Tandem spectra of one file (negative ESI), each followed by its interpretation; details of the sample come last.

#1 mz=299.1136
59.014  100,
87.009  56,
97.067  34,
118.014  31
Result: Ion formula probably C14H19O7-. The spectrum may be mixed. Retention 10.7 min. Collision energy 30.
Peak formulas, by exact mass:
- 59.014 C2H3O2-
- 87.009 C3H3O3-
- 97.067 C6H9O-

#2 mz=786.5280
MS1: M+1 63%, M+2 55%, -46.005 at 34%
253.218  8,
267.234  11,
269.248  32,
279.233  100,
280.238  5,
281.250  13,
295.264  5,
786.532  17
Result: Ion formula probably C42H77NO10P-. Retention 10.7 min. Collision energy 30.
Peak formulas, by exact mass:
- 253.218 C16H29O2-
- 269.248 C17H33O2-
- 279.233 C18H31O2-
- 295.264 C19H35O2-
- 786.532 precursor

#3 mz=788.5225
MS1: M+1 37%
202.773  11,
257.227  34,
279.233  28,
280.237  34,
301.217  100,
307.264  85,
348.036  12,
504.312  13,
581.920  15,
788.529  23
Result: A weak lead: PE 40:7, C45H76NO8P, [M-H]-. Retention 10.7 min. Collision energy 30.
Peak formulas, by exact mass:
- 257.227 C19H29-
- 279.233 C18H31O2-
- 301.217 C20H29O2-
- 307.264 C20H35O2-
- 788.529 precursor

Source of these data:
Sample origin: Caenorhabditis elegans
MS platform: Thermo Orbitrap ID-X Tribrid
Preparation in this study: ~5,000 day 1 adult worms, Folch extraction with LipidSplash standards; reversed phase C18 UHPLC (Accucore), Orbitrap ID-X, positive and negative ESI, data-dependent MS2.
This injection: time: day 1 adult; method: negative mode lipidomics, C18; material: whole worms (day 1 adults); genotype: wild type; medium: NGM plates with OP50, 51 mM NaCl
Title: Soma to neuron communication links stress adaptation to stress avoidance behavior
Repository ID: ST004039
